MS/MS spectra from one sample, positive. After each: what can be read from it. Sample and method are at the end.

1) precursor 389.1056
74.0963 3
75.0442 2 C3H7O2+
81.0337 2 C5H5O+
125.8435 2
133.0490 7 C5H9O4+
140.0688 6
163.0756 4 C10H11O2+
167.0698 2
181.7850 2
207.0881 2
208.0968 3
219.0600 2
270.1719 2
287.9775 2
329.0836 52 C12H18NaO9+ (loss of C2H4O2)
330.0878 8
389.1048 100 precursor
Interpretation: Likely formula C14H22O11 ([M+Na]+, ion C14H22NaO11+). This ion alone may not settle the call. (p = 0.85). Retention time: 0.6 min.

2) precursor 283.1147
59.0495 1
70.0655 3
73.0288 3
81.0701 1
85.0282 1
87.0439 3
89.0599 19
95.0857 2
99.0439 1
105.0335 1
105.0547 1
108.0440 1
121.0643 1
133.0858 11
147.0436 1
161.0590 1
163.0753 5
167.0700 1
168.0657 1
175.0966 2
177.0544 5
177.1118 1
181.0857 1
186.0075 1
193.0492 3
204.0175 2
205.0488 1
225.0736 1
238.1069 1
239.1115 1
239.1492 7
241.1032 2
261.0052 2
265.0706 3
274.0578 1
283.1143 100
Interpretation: Low-mass fragments fit 105.0547 C4H9O3+, 95.0857 C7H11+, 89.0599 C4H9O2+, 87.0439 C4H7O2+, 81.0701 C6H9+, 73.0288 C3H5O2+, 70.0655 C4H8N+, 59.0495 C3H7O+. Possible markers: 89.0599 (polyethylene glycol unit), 70.0655 (proline immonium). Retention time: 0.6 min.

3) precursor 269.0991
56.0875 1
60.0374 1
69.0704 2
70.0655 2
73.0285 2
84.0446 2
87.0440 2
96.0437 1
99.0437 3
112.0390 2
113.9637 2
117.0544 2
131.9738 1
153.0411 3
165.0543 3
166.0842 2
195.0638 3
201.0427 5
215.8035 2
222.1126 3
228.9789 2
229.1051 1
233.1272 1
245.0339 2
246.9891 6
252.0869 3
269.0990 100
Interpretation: Low-mass fragments fit 117.0544 C5H9O3+, 112.0390 C5H6NO2+, 87.0440 C4H7O2+, 73.0285 C3H5O2+, 69.0704 C5H9+. Retention time: 0.6 min.

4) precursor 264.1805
60.0449 5 C2H6NO+
71.0493 5 C4H7O+
72.0448 19 C3H6NO+
73.0287 13 C3H5O2+
83.0493 4 C5H7O+
87.0442 17 C4H7O2+
90.0551 19 C3H8NO2+
90.9770 4
95.0493 5 C6H7O+
95.0856 7 C7H11+
97.0279 4 C5H5O2+
99.0442 14 C5H7O2+
101.0599 15 C5H9O2+
109.0652 4 C7H9O+
111.0807 4
118.0499 100 C4H8NO3+
122.0712 13
123.0805 5 C8H11O+
139.0389 4
141.0544 4 C7H9O3+
147.0807 4 C10H11O+
151.0753 6 C9H11O2+
153.0552 4
165.0915 22 C10H13O2+ (loss of C2H13NO3)
183.0657 6
183.1022 26 C10H15O3+ (loss of C2H11NO2)
193.0858 5
197.0786 13
201.1119 4 C10H17O4+ (loss of C2H9NO)
211.0607 6
211.0965 16
213.0743 13
218.1027 17
229.0698 5
229.1075 7
231.0840 5
Interpretation: Tentative composition C12H26NO5+. This ion alone may not settle the call. (p = 0.72). Retention time: 0.6 min.

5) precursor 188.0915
55.9349 15
56.9654 9
57.0340 13 C3H5O+
69.0338 16 C4H5O+
71.0495 18 C4H7O+
79.0545 12 C6H7+
81.0701 41 C6H9+
83.0494 13 C5H7O+
84.9598 16
87.0442 36 C4H7O2+
88.0216 12
90.0550 12 C3H8NO2+ (loss of C5H6O2)
95.0492 17 C6H7O+ (loss of C2H7NO3)
95.0857 9 C7H11+ (loss of CH3NO4)
97.0649 16 C6H9O+ (loss of C2H5NO3)
99.0441 100 C5H7O2+ (loss of C3H7NO2)
99.0805 10 C6H11O+ (loss of C2H3NO3)
105.9349 9
109.0652 12 C7H9O+ (loss of CH5NO3)
111.0441 12 C6H7O2+ (loss of C2H7NO2)
111.0805 13 C7H11O+ (loss of CH3NO3)
113.0598 19 C6H9O2+ (loss of C2H5NO2)
113.9635 8
115.0390 28 C5H7O3+ (loss of C3H7NO)
119.9754 10
123.0806 21
123.9452 11
125.0597 46 C7H9O2+ (loss of CH5NO2)
128.9507 10
129.0546 12 C6H9O3+ (loss of C2H5NO)
141.0546 10 C7H9O3+ (loss of CH5NO)
153.0549 9 C8H9O3+ (loss of H2O + NH3)
153.0910 12
163.9404 19
171.0652 13 C8H11O4+ (loss of NH3)
181.9508 12
Interpretation: Tentatively 2-(4-oxopentanoylamino)propanoic acid, CC(=O)CCC(=O)NC(C)C(=O)O (C8H13NO4, [M+H]+). (p = 0.60). Retention time: 0.6 min.
Ranked candidates for C8H13NO4 [M+H]+: 2-(4-oxopentanoylamino)propanoic acid, CC(=O)CCC(=O)NC(C)C(=O)O 0.60; other 0.40

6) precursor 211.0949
89.0598 91 C4H9O2+
95.0491 6 C6H7O+
105.0335 55 C7H5O+
106.0368 4
107.0703 8 C4H11O3+
123.0441 7 C7H7O2+ (loss of C4H8O2)
133.0859 40
149.0598 100 C9H9O2+ (loss of C2H6O2)
150.0632 11
151.0965 7
153.0546 18 C8H9O3+ (loss of C3H6O)
177.1121 6
179.0339 6
183.0651 3
195.1226 64
211.0936 29
Interpretation: Likely formula C11H14O4 ([M+H]+, ion C11H15O4+). A better scan would help confirm this. (p = 0.79). Retention time: 0.6 min.
Ranked candidates for C11H14O4 [M+H]+: 2-(2-Hydroxyethoxy)ethyl benzoate, O=C(OCCOCCO)c1ccccc1 0.44; other 0.56

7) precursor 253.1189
57.0705 2 C4H9+
69.0702 7 C5H9+
73.0650 8 C4H9O+
87.0443 6 C4H7O2+
97.0648 16 C6H9O+
121.0398 4 C6H5N2O+
139.0501 52 C6H7N2O2+
140.0540 4
177.0665 3 C9H9N2O2+ (loss of C3H8O2)
189.0075 4
207.0189 3
209.0456 4
235.1082 3 C12H15N2O3+ (loss of H2O)
253.1189 100 precursor
Interpretation: Likely formula C12H16N2O4 ([M+H]+, ion C12H17N2O4+). (p = 0.72). Retention time: 0.6 min.

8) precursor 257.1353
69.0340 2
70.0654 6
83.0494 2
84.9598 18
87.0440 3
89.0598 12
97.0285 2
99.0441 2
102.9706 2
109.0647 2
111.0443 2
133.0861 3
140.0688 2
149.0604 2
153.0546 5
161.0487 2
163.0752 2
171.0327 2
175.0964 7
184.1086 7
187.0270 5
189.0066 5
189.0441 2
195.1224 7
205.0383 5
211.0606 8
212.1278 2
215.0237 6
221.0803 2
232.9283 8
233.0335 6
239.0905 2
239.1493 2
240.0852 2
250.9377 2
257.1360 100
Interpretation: Low-mass fragments fit 89.0598 C4H9O2+, 87.0440 C4H7O2+. Possible markers: 89.0598 (polyethylene glycol unit). Retention time: 0.6 min.

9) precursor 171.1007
55.0547 10 C4H7+
56.9653 7
69.0339 16 C4H5O+
69.0702 9 C5H9+
71.0494 10 C4H7O+
72.0447 18
79.0545 24 C6H7+ (loss of C3H8O3)
81.0701 50 C6H9+ (loss of C3H6O3)
83.0493 24 C5H7O+ (loss of C4H8O2)
83.0857 11 C6H11+ (loss of C3H4O3)
84.9598 9
88.9526 10
89.0710 29
89.9399 8
93.0700 10 C7H9+ (loss of C2H6O3)
95.0492 34 C6H7O+ (loss of C3H8O2)
97.0648 28 C6H9O+ (loss of C3H6O2)
107.0493 8 C7H7O+ (loss of C2H8O2)
107.9504 7
109.0649 14 C7H9O+ (loss of C2H6O2)
111.0441 32 C6H7O2+ (loss of C3H8O)
111.0805 47 C7H11O+ (loss of C2H4O2)
113.0597 22 C6H9O2+ (loss of C3H6O)
124.0758 14
125.0598 100 C7H9O2+ (loss of C2H6O)
125.0961 7 C8H13O+ (loss of CH2O2)
125.9611 12
126.0548 9
126.0633 9
128.9509 7
129.0546 9 C6H9O3+ (loss of C3H6)
130.9665 24
148.9771 52
153.0551 13
153.0911 43 C9H13O2+ (loss of H2O)
171.1004 7 precursor
Interpretation: Likely formula C9H14O3 ([M+H]+, ion C9H15O3+). (p = 0.90). Retention time: 0.6 min.

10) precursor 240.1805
89.0598 50 C4H9O2+
107.0703 5 C4H11O3+ (*OCCOCCO)
133.0860 29
151.0966 5 C6H15O4+ (*OCCOCCOCCO)
177.1123 6 C8H17O4+ (loss of C2H9NO)
195.1228 100 C8H19O5+ (loss of C2H7N)
196.1262 10
Interpretation: [M+NH4]+ of C10H22O5, probably 3,6,9,12-Tetraoxatetradecan-1-ol, CCOCCOCCOCCOCCO. Class: Organooxygen compounds. (p = 0.73). Retention time: 0.6 min.
Ranked candidates for C10H22O5 [M+NH4]+: 3,6,9,12-Tetraoxatetradecan-1-ol, CCOCCOCCOCCOCCO 0.73; other 0.27

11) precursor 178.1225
55.9349 5
56.9652 4
58.0656 14 C3H8N+
59.0497 2 C3H7O+
73.0287 9
85.0284 2
88.9685 3
89.0598 18
90.9478 1
91.0542 10 C7H7+ (loss of C4H9NO)
95.0492 2 C6H7O+ (loss of C5H9N)
105.0334 9 C7H5O+ (loss of C4H11N)
105.0699 2 C8H9+ (loss of C3H7NO)
107.9501 2
109.0649 2 C7H9O+ (loss of C4H7N)
113.9635 1
114.9716 2
119.0492 38 C8H7O+ (loss of C3H9N)
120.0523 4
125.9612 2
126.0437 2
128.9508 12
131.0016 2
133.0644 1
133.1012 2 C10H13+ (loss of CH3NO)
135.9455 7
145.0334 2
146.9613 11
147.0435 3
149.0121 4
149.0237 2
153.9560 4
155.9746 3
158.9615 3
161.0601 2
178.1227 100 precursor
Interpretation: Likely formula C11H16NO ([M]+, ion C11H16NO+). (p = 0.81). Retention time: 0.6 min.
Ranked candidates for C11H16NO [M]+: trimethyl(phenacyl)azanium, C[N+](C)(C)CC(=O)c1ccccc1 0.51; other 0.49

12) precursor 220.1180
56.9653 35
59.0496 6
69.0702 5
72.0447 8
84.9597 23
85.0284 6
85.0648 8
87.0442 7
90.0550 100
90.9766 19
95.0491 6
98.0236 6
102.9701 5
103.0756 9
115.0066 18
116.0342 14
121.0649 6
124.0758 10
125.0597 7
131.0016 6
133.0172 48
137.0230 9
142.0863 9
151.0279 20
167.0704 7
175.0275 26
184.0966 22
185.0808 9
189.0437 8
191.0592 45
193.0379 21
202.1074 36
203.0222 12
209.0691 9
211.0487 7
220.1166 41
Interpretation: Likely pantothenic acid, CC(C)(CO)C(O)C(=O)NCCC(=O)O or a close isomer (C9H17NO5, [M+H]+). Retention time: 0.6 min.

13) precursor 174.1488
56.9653 3
67.0546 4 C5H7+
69.0338 3 C4H5O+
69.0701 3 C5H9+
71.0495 7 C4H7O+
74.0603 50 C3H8NO+
81.0701 4 C6H9+ (loss of C3H11NO2)
83.0492 3 C5H7O+ (loss of C4H13NO)
85.0285 7 C4H5O2+ (loss of C5H15N)
85.0649 6 C5H9O+ (loss of C4H11NO)
87.0441 16 C4H7O2+ (loss of C5H13N)
93.0699 6 C7H9+ (loss of C2H11NO2)
95.0492 4 C6H7O+ (loss of C3H13NO)
95.0856 6 C7H11+ (loss of C2H9NO2)
97.0284 6
97.0648 18 C6H9O+ (loss of C3H11NO)
99.0441 17
99.0805 6 C6H11O+ (loss of C3H9NO)
100.0759 3 C5H10NO+ (loss of C4H10O)
109.0647 5
109.1012 3 C8H13+ (loss of CH7NO2)
111.0804 6 C7H11O+ (loss of C2H9NO)
115.0753 9 C6H11O2+ (loss of C3H9N)
118.0862 8 C5H12NO2+ (loss of C4H8)
122.0194 4
123.1168 6
127.0753 8
137.0963 3
139.0752 4
150.0143 8
155.0703 6
155.1066 15
156.1383 3 C9H18NO+ (loss of H2O)
157.0496 11
157.0860 4
174.1489 100 precursor
Interpretation: Tentatively CC1(C)CC(O)CC(C)(C)N1O (C9H19NO2, [M+H]+). (p = 0.55). Retention time: 0.7 min.
Ranked candidates for C9H19NO2 [M+H]+: CC1(C)CC(O)CC(C)(C)N1O 0.55; 3,3,7,7-tetramethyloxazepan-5-ol, CC1(C)CC(O)CC(C)(C)ON1 0.03; other 0.42

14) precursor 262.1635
56.9653 24
57.0704 29 C4H9+
58.0656 18 C3H8N+
74.0967 27 C4H12N+
81.0699 30 C6H9+
83.0493 22 C5H7O+
84.9598 67
87.0442 68 C4H7O2+
95.0489 28 C6H7O+
95.0853 17 C7H11+
97.0647 18 C6H9O+
99.0439 74 C5H7O2+
101.0597 24 C5H9O2+
111.0445 21 C6H7O2+
135.0801 26 C9H11O+
163.0746 21 C10H11O2+ (loss of C2H13NO3)
163.1122 20 C11H15O+ (loss of CH9NO4)
165.0930 22
167.0694 19 C9H11O3+ (loss of C3H13NO2)
167.1077 30 C10H15O2+ (loss of C2H9NO3)
171.0757 20
174.1023 63
176.1184 100
181.0855 29 C10H13O3+ (loss of C2H11NO2)
189.0211 28
191.1069 69 C12H15O2+ (loss of H9NO3)
199.0051 18
199.0276 28
199.0967 21 C10H15O4+ (loss of C2H9NO)
209.0812 40
209.1173 74 C12H17O3+ (loss of 2 H2O + NH3)
216.1227 35 C10H18NO4+ (loss of C2H6O)
217.0383 29
227.0929 28
237.9076 64
245.1046 19
Interpretation: Likely formula C12H23NO5 ([M+H]+, ion C12H24NO5+). A better scan would help confirm this. (p = 0.72). Retention time: 0.7 min.

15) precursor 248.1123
56.0500 23 C3H6N+
56.9653 3
73.0288 10 C3H5O2+
74.0603 30 C3H8NO+
84.9598 7
85.0650 8 C5H9O+
89.0233 9 C3H5O3+
99.0442 4
101.0598 8 C5H9O2+
102.0550 100 C4H8NO2+
109.0650 8 C7H9O+
123.0805 7 C8H11O+
124.0873 11
161.0959 13
167.1069 8
173.0486 11
185.0811 6 C9H13O4+ (loss of CH5NO2)
185.1173 3
191.0594 8
201.0429 23
202.1076 40 C9H16NO4+ (loss of CH2O2)
213.0748 5 C10H13O5+ (loss of H2O + NH3)
219.0544 17
229.0393 12
248.1130 8 precursor
Interpretation: Tentative composition C10H18NO6+. Class: Carboxylic acids and derivatives. (p = 0.69). Retention time: 0.7 min.

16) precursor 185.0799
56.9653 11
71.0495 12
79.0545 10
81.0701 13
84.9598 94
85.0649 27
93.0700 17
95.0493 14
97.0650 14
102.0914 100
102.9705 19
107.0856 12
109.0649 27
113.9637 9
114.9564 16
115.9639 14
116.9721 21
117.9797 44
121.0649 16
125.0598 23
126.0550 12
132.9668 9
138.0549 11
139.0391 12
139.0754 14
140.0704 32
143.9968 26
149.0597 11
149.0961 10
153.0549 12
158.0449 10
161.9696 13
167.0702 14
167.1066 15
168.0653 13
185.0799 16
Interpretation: Composition C9H13O4+; not identified further. A better scan would help confirm this. Some main peaks are unassigned, so the spectrum may be mixed. Retention time: 0.7 min.

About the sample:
Species: Homo sapiens
MS platform: Q Exactive
Run details: extract: ethanol-water (9:1); material: arm skin swab; method: C18 reverse phase, positive ESI, Q Exactive; time: day 8
Tags: SEED, untargeted metabolomics, fecal
